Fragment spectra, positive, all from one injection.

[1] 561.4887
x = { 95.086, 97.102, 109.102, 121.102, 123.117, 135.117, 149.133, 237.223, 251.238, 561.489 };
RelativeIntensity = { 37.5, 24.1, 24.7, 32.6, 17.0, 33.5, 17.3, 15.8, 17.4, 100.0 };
ann = ["C7H11+", "C7H13+", "C8H13+", "C9H13+", "C9H15+", "C10H15+", "C11H17+", "C16H29O+", "C17H31O+", "C36H65O4+ (precursor)"]
Tentative composition C36H65O4+. Observed at 14.1 min.

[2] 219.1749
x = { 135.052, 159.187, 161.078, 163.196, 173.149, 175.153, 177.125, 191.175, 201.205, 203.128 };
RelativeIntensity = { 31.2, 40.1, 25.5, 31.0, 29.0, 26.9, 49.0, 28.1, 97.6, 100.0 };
Tentative composition C15H23O+. The call may need more than this one scan. Some main peaks are unassigned, so the spectrum may be mixed. Observed at 14.5 min.

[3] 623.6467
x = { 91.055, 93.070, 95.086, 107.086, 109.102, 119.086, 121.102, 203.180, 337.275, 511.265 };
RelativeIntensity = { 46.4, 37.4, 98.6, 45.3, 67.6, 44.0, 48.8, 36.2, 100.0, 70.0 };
Small ions: 121.102 C9H13+, 119.086 C9H11+, 109.102 C8H13+, 107.086 C8H11+, 95.086 C7H11+, 93.070 C7H9+, 91.055 C7H7+. Commonly read as 91.055 (benzyl or tropylium), though other structures fit. Formula: undetermined. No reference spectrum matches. Observed at 13.7 min.

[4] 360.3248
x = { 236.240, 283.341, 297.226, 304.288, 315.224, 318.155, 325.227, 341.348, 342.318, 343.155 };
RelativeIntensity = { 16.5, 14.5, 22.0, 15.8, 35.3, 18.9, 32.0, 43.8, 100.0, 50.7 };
Ion formula C22H43NNaO+; adduct and structure open. This ion alone may not settle the call. Some main peaks are unassigned, so the spectrum may be mixed. Observed at 14.2 min.

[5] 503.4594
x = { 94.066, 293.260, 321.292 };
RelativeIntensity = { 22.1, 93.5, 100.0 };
Candidate ion formulas, none certain: C32H59N2O2+ 0.83. The first would be C32H58N2O2 as [M+H]+. Assuming C32H59N2O2+: fragments: 321.292 C20H37N2O+, 293.260 C18H33N2O+, 94.066 C6H8N+. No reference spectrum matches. Observed at 14.8 min.

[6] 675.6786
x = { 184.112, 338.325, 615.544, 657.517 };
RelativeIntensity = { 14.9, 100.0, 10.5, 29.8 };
Tentative composition C44H87N2O2+. This ion alone may not settle the call. Some main peaks are unassigned, so the spectrum may be mixed. Observed at 14.2 min.

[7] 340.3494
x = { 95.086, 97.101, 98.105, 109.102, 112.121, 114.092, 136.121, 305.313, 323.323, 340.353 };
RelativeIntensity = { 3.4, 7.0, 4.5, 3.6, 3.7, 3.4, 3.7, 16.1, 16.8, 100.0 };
Mass differences fit NH3 to 323.323, H2O + NH3 to 305.313. Small ions: 114.092 C6H12NO+, 109.102 C8H13+, 97.101 C7H13+, 95.086 C7H11+. Formula: undetermined. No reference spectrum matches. Observed at 14.2 min.

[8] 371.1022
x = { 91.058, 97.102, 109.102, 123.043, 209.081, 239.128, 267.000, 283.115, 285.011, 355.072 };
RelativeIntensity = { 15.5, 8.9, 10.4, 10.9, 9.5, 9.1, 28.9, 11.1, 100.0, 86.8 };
Small ions: 109.102 C8H13+, 97.102 C7H13+. Formula: undetermined. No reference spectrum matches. Observed at 14.4 min.

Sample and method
Source: Homo sapiens
MS platform: LTQ Orbitrap Velos
Study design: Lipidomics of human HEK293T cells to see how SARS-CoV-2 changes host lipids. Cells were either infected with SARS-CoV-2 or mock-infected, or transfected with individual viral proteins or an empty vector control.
Material: cells
Treatment: mock infection
Strain: HEK293T-ACE2
Time: 24 h
Study: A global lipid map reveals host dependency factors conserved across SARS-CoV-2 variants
